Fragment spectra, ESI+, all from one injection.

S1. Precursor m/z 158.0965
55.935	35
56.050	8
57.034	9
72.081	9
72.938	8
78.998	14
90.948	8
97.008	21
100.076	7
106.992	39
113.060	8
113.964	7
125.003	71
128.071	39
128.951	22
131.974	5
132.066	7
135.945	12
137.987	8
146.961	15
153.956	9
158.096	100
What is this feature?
Not annotated. Observed at 4.2 min.

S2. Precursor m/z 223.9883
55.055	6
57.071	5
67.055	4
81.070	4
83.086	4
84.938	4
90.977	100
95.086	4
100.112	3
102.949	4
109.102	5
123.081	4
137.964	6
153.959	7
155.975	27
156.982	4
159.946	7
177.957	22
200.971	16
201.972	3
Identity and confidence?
Reads as inorganic or metal-containing ion. Observed at 4.7 min.

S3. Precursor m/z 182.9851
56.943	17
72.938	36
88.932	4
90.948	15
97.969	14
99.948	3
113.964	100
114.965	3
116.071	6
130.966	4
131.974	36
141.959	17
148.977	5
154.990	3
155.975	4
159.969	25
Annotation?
Reads as inorganic or metal-containing ion. Observed at 4.5 min.

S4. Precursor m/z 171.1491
55.055	13	C4H7+
56.050	9	C3H6N+
57.034	100	C3H5O+
68.050	9	C4H6N+
72.045	93	C3H6NO+ loss of C6H13N
83.086	25	C6H11+ loss of C3H8N2O
86.061	10	C4H8NO+ loss of C5H11N
89.071	92	C3H9N2O+ loss of C6H10
90.904	27
107.951	8
118.066	10
122.019	21
130.967	11
131.930	28
132.066	17
132.081	26
146.081	49
148.978	23
149.940	44
150.014	30
159.104	10
171.149	77	C9H19N2O+ (precursor)
What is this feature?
C9H19N2O+; most likely C9H18N2O as [M+H]+. No structure assigned. Observed at 4.5 min.

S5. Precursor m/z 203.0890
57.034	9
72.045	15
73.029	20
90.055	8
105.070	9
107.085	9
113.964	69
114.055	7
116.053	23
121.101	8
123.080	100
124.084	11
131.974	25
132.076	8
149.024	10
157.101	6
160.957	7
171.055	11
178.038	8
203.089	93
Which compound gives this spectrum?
Small ions: 105.070 C8H9+, 72.045 C3H6NO+. Observed at 4.6 min.

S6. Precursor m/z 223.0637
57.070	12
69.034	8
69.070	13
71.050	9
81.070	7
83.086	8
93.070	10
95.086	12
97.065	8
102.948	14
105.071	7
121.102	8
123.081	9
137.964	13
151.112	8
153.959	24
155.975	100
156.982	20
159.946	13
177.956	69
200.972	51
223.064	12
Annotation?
Reads as chromium adduct ion (CrC6H19O5+). Observed at 4.0 min.

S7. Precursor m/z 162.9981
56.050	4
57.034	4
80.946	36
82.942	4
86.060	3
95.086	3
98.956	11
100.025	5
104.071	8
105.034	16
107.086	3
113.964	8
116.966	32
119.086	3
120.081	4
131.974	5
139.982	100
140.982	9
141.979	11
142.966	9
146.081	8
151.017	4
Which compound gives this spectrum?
Reads as inorganic or metal-containing ion. Observed at 4.0 min.

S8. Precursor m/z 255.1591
57.071	27	C4H9+
69.071	4
83.086	6	C6H11+
95.086	11	C7H11+
107.086	5	C8H11+
109.101	29	C8H13+
111.080	7	C7H11O+
123.117	5	C9H15+
125.096	7	C8H13O+
135.080	7	C9H11O+
137.096	12	C9H13O+
139.075	21	C8H11O2+
140.068	13
149.132	18	C11H17+
151.148	18	C11H19+
167.143	14	C11H19O+ loss of C3H4O3
175.148	5	C13H19+ loss of CH4O4
191.143	6	C13H19O+ loss of CH2O2 + H2O
193.158	5	C13H21O+ loss of CH2O3
195.138	100	C12H19O2+ loss of C2H4O2
196.141	16
219.199	7
Identity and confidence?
C14H23O4+; most likely C14H22O4 as [M+H]+. No structure assigned. Observed at 3.9 min.

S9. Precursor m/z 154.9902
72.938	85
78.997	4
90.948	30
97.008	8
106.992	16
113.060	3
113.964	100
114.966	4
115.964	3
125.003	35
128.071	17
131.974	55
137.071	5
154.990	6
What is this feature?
Reads as iron adduct ion (FeC4H7N2O+). Observed at 4.1 min.

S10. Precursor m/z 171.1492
55.055	10	C4H7+
56.050	9	C3H6N+
57.034	100	C3H5O+
72.045	75	C3H6NO+ loss of C6H13N
83.086	20	C6H11+ loss of C3H8N2O
86.060	9	C4H8NO+ loss of C5H11N
87.044	8
89.071	80	C3H9N2O+ loss of C6H10
89.940	12
90.904	20
105.055	10
118.066	10
122.019	17
130.967	13
131.930	23
132.066	16
132.081	27
146.081	45
148.977	28
149.940	38
150.014	22
171.149	65	C9H19N2O+ (precursor)
Identity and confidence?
C9H19N2O+; most likely C9H18N2O as [M+H]+. No structure assigned. Observed at 3.9 min.

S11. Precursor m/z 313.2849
57.071	11	C4H9+
58.066	8	C3H8N+
69.071	3
74.097	100	C4H12N+
75.100	7
95.086	4	C7H11+
102.092	15	C5H12NO+
147.080	4
149.059	6
218.868	3
224.190	4
267.084	4
Identity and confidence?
Tentative composition C18H37N2O2+. Observed at 3.9 min.

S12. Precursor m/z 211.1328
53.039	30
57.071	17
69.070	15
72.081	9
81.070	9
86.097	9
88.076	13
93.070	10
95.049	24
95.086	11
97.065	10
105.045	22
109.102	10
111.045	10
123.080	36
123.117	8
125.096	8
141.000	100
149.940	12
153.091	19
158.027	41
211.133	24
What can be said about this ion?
C12H19O3+; most likely C12H18O3 as [M+H]+. No structure assigned. Observed at 4.0 min.

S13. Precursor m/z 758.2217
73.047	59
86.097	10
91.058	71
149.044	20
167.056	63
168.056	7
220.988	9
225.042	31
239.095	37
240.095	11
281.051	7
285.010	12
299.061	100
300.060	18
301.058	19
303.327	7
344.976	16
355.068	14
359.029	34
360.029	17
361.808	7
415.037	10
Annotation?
Reads as siloxane background ion. Observed at 4.8 min.

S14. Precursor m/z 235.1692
56.965	15
57.034	29	C3H5O+
57.071	48	C4H9+
67.055	8	C5H7+
69.071	10	C5H9+
81.070	8	C6H9+
95.086	14	C7H11+
105.071	7	C8H9+
109.101	7	C8H13+
121.101	50	C9H13+
135.117	10	C10H15+
149.096	9	C10H13O+ loss of C5H10O
163.111	10	C11H15O+ loss of C4H8O
175.112	8	C12H15O+ loss of C3H8O
179.070	17
179.107	13	C11H15O2+ loss of C4H8
179.142	49
213.011	16
215.008	7
217.159	14	C15H21O+ loss of H2O
221.821	13
235.169	100	C15H23O2+ (precursor)
Which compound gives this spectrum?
C15H23O2+; most likely C15H22O2 as [M+H]+. No structure assigned. Observed at 4.4 min.

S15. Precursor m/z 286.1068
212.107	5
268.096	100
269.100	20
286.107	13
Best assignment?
Ion formula C16H16NO4+; adduct and structure open. Observed at 4.4 min.

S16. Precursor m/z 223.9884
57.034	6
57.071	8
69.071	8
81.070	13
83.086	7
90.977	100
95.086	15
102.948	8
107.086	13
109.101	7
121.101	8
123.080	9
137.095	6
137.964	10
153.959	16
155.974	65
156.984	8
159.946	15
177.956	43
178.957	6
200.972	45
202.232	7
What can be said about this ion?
Reads as inorganic or metal-containing ion. Observed at 4.1 min.

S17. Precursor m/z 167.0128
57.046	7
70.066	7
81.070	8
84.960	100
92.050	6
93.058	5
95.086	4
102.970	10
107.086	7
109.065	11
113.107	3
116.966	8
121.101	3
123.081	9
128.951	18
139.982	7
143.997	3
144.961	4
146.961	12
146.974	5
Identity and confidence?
Small ions: 92.050 C6H6N+. Observed at 3.8 min.

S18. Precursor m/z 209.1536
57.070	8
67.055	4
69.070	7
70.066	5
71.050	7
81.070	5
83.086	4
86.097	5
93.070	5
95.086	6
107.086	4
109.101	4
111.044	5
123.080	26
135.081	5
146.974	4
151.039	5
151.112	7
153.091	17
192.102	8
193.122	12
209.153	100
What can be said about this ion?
Neutral losses: C4H8 to 153.091. Small ions: 151.112 C10H15O+, 135.081 C9H11O+, 123.080 C8H11O+, 111.044 C6H7O2+, 109.101 C8H13+, 107.086 C8H11+, 95.086 C7H11+, 93.070 C7H9+, 86.097 C5H12N+, 83.086 C6H11+, 81.070 C6H9+, 71.050 C4H7O+, 69.070 C5H9+, 67.055 C5H7+, 57.070 C4H9+. Possible markers: 86.097 (leucine or isoleucine immonium). Observed at 4.2 min.

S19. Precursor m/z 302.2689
57.071	10	C4H9+
70.066	8	C4H8N+
71.086	5	C5H11+
73.029	37	C3H5O2+
74.097	5	C4H12N+
88.076	22	C4H10NO+
89.079	2
90.977	16
102.092	7	C5H12NO+
113.989	2
134.081	4	C5H12NO3+
212.237	4	C14H30N+ loss of C3H6O3
224.254	4
230.248	17	C14H32NO+ loss of C3H4O2
231.252	3
256.263	31	C16H34NO+ loss of CH2O2
257.266	6
302.269	100	C17H36NO3+ (precursor)
What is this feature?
C17H36NO3+; most likely C17H35NO3 as [M+H]+. No structure assigned. Observed at 4.3 min.

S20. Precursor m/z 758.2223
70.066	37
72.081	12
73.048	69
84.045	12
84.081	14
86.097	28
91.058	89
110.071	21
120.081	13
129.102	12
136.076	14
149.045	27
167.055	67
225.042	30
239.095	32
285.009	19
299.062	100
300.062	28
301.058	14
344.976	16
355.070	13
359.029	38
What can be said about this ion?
Reads as siloxane background ion. Observed at 4.3 min.

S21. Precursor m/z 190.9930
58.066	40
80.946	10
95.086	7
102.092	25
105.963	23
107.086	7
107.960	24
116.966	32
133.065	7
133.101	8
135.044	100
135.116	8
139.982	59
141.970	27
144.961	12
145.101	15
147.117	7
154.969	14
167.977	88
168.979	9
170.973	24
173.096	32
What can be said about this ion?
Reads as inorganic or metal-containing ion. Observed at 4.3 min.

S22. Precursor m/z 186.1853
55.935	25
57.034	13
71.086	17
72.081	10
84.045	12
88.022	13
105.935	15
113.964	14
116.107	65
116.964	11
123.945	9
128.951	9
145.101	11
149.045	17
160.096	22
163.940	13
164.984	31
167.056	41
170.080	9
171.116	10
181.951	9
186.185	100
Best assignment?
C11H24NO+; most likely C11H23NO as [M+H]+. No structure assigned. Observed at 4.7 min.

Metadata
Acquired on: Q Exactive HF
Preparation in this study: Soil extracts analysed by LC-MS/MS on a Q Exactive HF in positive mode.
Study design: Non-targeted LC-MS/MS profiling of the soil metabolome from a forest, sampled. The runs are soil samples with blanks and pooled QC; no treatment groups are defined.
Sample: run type: pooled QC
Project: Tuebingen Forest Soil Meta-Metabolome
Tags: Soil, Meta-Metabolome
